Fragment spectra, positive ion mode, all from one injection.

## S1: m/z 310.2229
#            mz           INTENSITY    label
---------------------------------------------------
1            292.1579     999
2            292.1967     768
3            103.0393     637          C4H7O3+
4            145.0867     582          C7H13O3+
5            137.0598     581          C8H9O2+
6            264.1623     573
7            131.0705     528          C6H11O3+
8            274.1475     526
9            163.0973     508          C7H15O4+
10           293.1384     500
11           265.1659     487
12           246.1532     486
13           147.1018     465          C7H15O3+
14           89.0598      448          C4H9O2+
15           275.1294     445
16           81.0702      426          C6H9+
17           103.0755     425          C5H11O2+
18           87.0444      415          C4H7O2+
19           86.0967      384
20           247.1334     370
21           274.1843     355
22           115.0754     320          C6H11O2+
23           117.0911     313          C6H13O2+
24           99.0807      309          C6H11O+
25           145.1225     308          C8H17O2+
26           101.0598     306          C5H9O2+
27           95.0857      291          C7H11+
28           107.0859     277          C8H11+
Annotation?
Ion formula C14H32NO6+; adduct and structure open. Retention time: 352 s.

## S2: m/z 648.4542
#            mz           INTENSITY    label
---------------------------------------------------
1            89.0599      999          C4H9O2+
2            133.0862     466
3            103.0756     446          C5H11O2+
4            147.1019     342          C7H15O3+
5            101.0600     282          C5H9O2+
6            87.0443      172          C4H7O2+
7            103.0392     128          C4H7O3+
8            191.1280     112          C9H19O4+
9            177.1127     91           C8H17O4+
10           161.1177     77           C8H17O3+
11           205.1442     75           C10H21O4+
12           131.0705     62           C6H11O3+
13           117.0912     60           C6H13O2+
14           115.0757     48           C6H11O2+
15           145.0861     43           C7H13O3+
16           648.4540     35           C30H66NO13+ precursor
17           129.0914     31
Which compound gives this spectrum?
Likely formula C30H62O13 ([M+NH4]+, ion C30H66NO13+). Class: Organooxygen compounds. Retention time: 401 s.

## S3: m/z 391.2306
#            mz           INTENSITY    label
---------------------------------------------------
1            177.0885     999          C7H9N6+
2            149.0236     768          C8H5O3+
3            207.0992     606          C8H11N6O+
4            283.1516     203
5            167.0341     72           C8H7O4+
6            253.1410     37
Which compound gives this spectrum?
[M+H]+ of C15H30N6O6, probably Hexa(methoxymethyl)melamine, COCN(COC)c1nc(N(COC)COC)nc(N(COC)COC)n1. Class: Organonitrogen compounds. Retention time: 421 s.
Candidates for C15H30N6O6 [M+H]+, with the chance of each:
- Hexa(methoxymethyl)melamine, COCN(COC)c1nc(N(COC)COC)nc(N(COC)COC)n1, p=0.79
- other, p=0.21

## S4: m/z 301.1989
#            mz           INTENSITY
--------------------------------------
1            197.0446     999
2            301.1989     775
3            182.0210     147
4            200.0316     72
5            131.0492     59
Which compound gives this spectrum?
Ion formula probably C14H30NaO5+. Another ion of the same compound would help confirm this. Retention time: 432 s.

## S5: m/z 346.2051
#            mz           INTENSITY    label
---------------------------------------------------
1            185.0271     999          C8H9O3S+
2            199.0427     427
3            171.0114     356          C7H7O3S+
4            213.0584     290
5            241.0898     155
6            227.0741     151
7            85.1014      147          C6H13+
8            255.1054     132
9            131.0858     104          C10H11+
10           145.1014     101          C11H13+
11           346.2038     84           C17H32NO4S+ precursor
12           209.0636     84
13           195.0479     80
14           159.1171     77           C12H15+
15           151.0216     57           C8H7OS+
16           269.1210     54           C14H21O3S+ loss of C3H11NO
17           328.1949     54           C17H30NO3S+ loss of H2O
18           117.0701     53           C9H9+
19           275.2014     52
20           95.0857      48           C7H11+
21           81.0701      47           C6H9+
22           173.1329     46           C13H17+
23           180.0117     45
24           167.0166     44           C8H7O2S+
25           173.1734     43
26           153.0008     41           C7H5O2S+
27           311.1676     41           C17H27O3S+ loss of H2O + NH3
28           104.0622     41
Identity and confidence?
Ion formula probably C17H32NO4S+. Retention time: 447 s.

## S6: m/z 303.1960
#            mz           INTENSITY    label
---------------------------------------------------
1            303.1967     999          C19H27O3+ precursor
2            85.0286      646          C4H5O2+
3            285.1856     432          C19H25O2+ loss of H2O
4            267.1749     291          C19H23O+ loss of 2 H2O
5            86.0320      215
6            163.1120     204          C11H15O+
7            121.0649     198          C8H9O+
8            145.1013     197          C11H13+
9            285.1496     192
10           95.0856      186          C7H11+
11           123.0806     185          C8H11O+
12           107.0856     182          C8H11+
13           257.1544     179          C17H21O2+ loss of C2H6O
14           97.0649      164          C6H9O+
15           81.0702      158          C6H9+
16           105.0700     157          C8H9+
17           119.0857     149          C9H11+
18           285.1131     147
19           239.1438     141          C17H19O+ loss of C2H8O2
20           133.1014     140
21           159.1171     136          C12H15+
22           121.1012     129          C9H13+
23           93.0701      128          C7H9+
24           109.1013     124          C8H13+
25           244.1626     123
26           147.1171     113          C11H15+
27           157.1013     107          C12H13+
28           171.1170     106          C13H15+
Identity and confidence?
Tentatively 4-Androsten-11beta-ol-3,17-dione, CC12CC(O)C3C(CCC4=CC(=O)CCC43C)C1CCC2=O (C19H26O3, [M+H]+). Retention time: 451 s.
Candidates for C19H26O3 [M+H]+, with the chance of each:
- 4-Androsten-11beta-ol-3,17-dione, CC12CC(O)C3C(CCC4=CC(=O)CCC43C)C1CCC2=O, p=0.57
- 9alpha-hydroxy-androst-4-ene-3,17-dione, CC12CCC3(O)C(CCC4=CC(=O)CCC43C)C1CCC2=O, p=0.06
- CC12CC(=O)CC1C1CCC3=CC(=O)CCC3(C)C1C(O)C2, p=0.05
- CC12C(=O)CCC1C1CCC3CC(=O)CCC3(C)C1CC2=O, p=0.03
- other, p=0.29

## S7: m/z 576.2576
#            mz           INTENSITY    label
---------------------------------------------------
1            121.0650     999          C8H9O+
2            165.0914     466          C10H13O2+
3            93.0701      185          C7H9+
4            209.1175     153          C12H17O3+
5            559.2306     83           C26H40O11P+ loss of NH3
6            103.0755     82           C5H11O2+
7            91.0544      67           C7H7+
8            307.0952     53           C12H20O7P+
9            231.1413     51
10           95.0494      51           C6H7O+
11           125.0001     48           C2H6O4P+
12           351.1212     44           C14H24O8P+
13           147.0808     42           C10H11O+
14           89.0599      41           C4H9O2+
15           87.0444      32
16           193.0144     30
What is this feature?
Ion formula probably C26H43NO11P+. Another ion of the same compound would help confirm this. Retention time: 458 s.

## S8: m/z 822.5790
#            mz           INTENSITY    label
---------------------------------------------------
1            89.0599      999          C4H9O2+
2            133.0861     503
3            177.1124     200          C8H17O4+
4            87.0443      139          C4H7O2+
5            117.0912     69           C6H13O2+
6            131.0706     48           C6H11O3+
7            103.0754     48           C5H11O2+
8            283.1758     39
Which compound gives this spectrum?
Likely formula C39H80O16 ([M+NH4]+, ion C39H84NO16+). Retention time: 520 s.
Candidates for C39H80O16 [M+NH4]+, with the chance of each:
- CCCCCCCCCOCCOCCOCCOCCOCCOCCOCCOCCOCCOCCOCCOCCOCCOCCOCCO, p=0.34
- CCCCCCC(C)COCCOCCOCCOCCOCCOCCOCCOCCOCCOCCOCCOCCOCCOCCOCCO (in silico), p=0.03
- other, p=0.63

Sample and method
Source given for the study: environmental samples
Instrument: Q Exactive
Material: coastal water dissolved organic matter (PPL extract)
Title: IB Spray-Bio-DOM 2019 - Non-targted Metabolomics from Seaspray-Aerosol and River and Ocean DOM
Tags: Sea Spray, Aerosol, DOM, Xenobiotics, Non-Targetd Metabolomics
